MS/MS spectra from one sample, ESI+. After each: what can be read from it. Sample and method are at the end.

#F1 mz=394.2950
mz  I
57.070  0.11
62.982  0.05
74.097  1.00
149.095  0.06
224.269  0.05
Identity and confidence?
Ion formula C23H40NO4+; adduct and structure open. A better scan would help confirm this. Observed at 6.8 min.
Peaks: 57.070 C4H9+; 74.097 C4H12N+

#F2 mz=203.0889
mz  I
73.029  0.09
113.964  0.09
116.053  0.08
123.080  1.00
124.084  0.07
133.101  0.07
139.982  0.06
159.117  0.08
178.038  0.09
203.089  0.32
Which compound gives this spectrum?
No confident match or formula. Observed at 7.1 min.

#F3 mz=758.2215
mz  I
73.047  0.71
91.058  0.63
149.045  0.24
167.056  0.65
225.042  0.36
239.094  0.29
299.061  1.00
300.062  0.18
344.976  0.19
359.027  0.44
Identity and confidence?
Likely siloxane background ion. Observed at 7.1 min.

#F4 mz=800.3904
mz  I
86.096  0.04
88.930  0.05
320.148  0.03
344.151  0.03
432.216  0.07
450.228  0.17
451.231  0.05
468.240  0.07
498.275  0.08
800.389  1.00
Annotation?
Fragments with one fitting formula: 86.096 C5H12N+. Observed at 7.1 min.

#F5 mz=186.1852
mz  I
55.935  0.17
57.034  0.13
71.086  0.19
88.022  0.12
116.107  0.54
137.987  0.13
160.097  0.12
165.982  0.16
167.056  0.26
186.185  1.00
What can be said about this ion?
Ion C11H24NO+, likely [M+H]+ of C11H23NO; structure open. Observed at 7.7 min.

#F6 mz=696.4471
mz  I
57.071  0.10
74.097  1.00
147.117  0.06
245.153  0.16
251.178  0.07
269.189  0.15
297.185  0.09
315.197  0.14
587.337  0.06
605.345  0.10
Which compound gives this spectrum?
Fragments with one fitting formula: 147.117 C11H15+, 74.097 C4H12N+. Observed at 8.3 min.

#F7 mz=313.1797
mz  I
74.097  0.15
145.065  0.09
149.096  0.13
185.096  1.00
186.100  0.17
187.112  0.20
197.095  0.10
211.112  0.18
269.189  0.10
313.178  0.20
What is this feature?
Ion C20H25O3+, likely [M+H]+ of C20H24O3; structure open. Class: Prenol lipids. Observed at 8.6 min.
Peaks: 145.065 C10H9O+; 149.096 C10H13O+; 185.096 C13H13O+; 187.112 C13H15O+; 211.112 C15H15O+; 313.178 C20H25O3+ (precursor)

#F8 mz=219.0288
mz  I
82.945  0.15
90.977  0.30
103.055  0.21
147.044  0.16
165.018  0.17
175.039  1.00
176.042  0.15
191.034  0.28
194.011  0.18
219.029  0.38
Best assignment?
Best ion formula, uncertain: C11H7O5+. Observed at 8.6 min.
Peaks: 103.055 C8H7+; 147.044 C9H7O2+ (loss of C2O3); 165.018 C8H5O4+ (loss of C3H2O); 175.039 C10H7O3+ (loss of CO2); 191.034 C10H7O4+ (loss of CO); 219.029 C11H7O5+ (precursor)

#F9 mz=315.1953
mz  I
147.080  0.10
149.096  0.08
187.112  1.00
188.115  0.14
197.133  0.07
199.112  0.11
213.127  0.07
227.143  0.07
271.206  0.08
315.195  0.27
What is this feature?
Likely CC(C)c1ccc2c(c1)C(=O)CC1C(C)(C(=O)O)CCCC21C or a close isomer (C20H26O3, [M+H]+). Class: Prenol lipids. Observed at 8.8 min.
Peaks: 147.080 C10H11O+; 149.096 C10H13O+; 187.112 C13H15O+; 197.133 C15H17+; 199.112 C14H15O+; 213.127 C15H17O+; 227.143 C16H19O+ (loss of C4H8O2); 271.206 C19H27O+ (loss of CO2); 315.195 C20H27O3+ (precursor)
Candidates for C20H26O3 [M+H]+, with the chance of each: CC(C)c1ccc2c(c1)C(=O)CC1C(C)(C(=O)O)CCCC21C: 0.32; CC(C)c1ccc2c(c1)C(=O)CC1C(C)(C)CCCC21C(=O)O: 0.06; CC(C)c1ccc2c(c1)C(=O)CC1C(C)(OC=O)CCCC21C: 0.05; CC(C)c1ccc2c(c1)CC(=O)C1C(C)(C(=O)O)CCCC21C: 0.04; CC(C)c1ccc2c(c1)C(=O)CC1(C)C(C(=O)O)CCCC21C: 0.04; other: 0.49

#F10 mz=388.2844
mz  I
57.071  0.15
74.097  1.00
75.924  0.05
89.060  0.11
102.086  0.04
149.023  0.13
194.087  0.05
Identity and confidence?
Best ion formula, uncertain: C24H38NO3+. Observed at 8.8 min.
Peaks: 57.071 C4H9+; 74.097 C4H12N+; 149.023 C8H5O3+
Candidates for C24H37NO3 [M+H]+, with the chance of each: CC(C)(C)NC(=O)C1CCC2C3CCC45OC4C(=O)CCC5(C)C3CCC12C: 0.10; CC(C)(C)NC(=O)C1CCC2C3CCC4=C(O)C(=O)CCC4(C)C3CCC12C: 0.08; other: 0.82

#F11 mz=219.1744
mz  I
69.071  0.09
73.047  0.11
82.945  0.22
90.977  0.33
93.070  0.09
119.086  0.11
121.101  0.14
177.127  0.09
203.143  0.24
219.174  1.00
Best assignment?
Ion formula C15H23O+; adduct and structure open. Observed at 8.9 min.
Peaks: 69.071 C5H9+; 93.070 C7H9+; 119.086 C9H11+; 121.101 C9H13+ (loss of C6H10O); 203.143 C14H19O+ (loss of CH4); 219.174 C15H23O+ (precursor)

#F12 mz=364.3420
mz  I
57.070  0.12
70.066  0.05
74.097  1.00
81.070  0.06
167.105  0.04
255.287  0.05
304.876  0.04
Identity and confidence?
Fragments with one fitting formula: 81.070 C6H9+, 74.097 C4H12N+, 57.070 C4H9+. Observed at 9.0 min.

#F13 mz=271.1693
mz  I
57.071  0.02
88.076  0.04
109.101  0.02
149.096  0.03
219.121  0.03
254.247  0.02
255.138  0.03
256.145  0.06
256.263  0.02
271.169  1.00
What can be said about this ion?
Fragments with one fitting formula: 149.096 C10H13O+, 109.101 C8H13+. Observed at 9.0 min.

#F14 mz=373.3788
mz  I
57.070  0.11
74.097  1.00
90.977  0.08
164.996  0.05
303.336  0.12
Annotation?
Fragments with one fitting formula: 74.097 C4H12N+, 57.070 C4H9+. Formula candidates: C22H49N2O2+ 0.42. Observed at 9.1 min.

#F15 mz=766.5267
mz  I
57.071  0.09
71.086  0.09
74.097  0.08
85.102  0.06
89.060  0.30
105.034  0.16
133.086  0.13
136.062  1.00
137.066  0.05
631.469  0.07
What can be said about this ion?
Fragments with one fitting formula: 136.062 C5H6N5+, 133.086 C6H13O3+, 89.060 C4H9O2+, 85.102 C6H13+, 74.097 C4H12N+, 71.086 C5H11+. Observed at 9.1 min.

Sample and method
Acquired on: Q Exactive HF
This injection: run type: blank
Dataset: Tuebingen Forest Soil Meta-Metabolome
MassIVE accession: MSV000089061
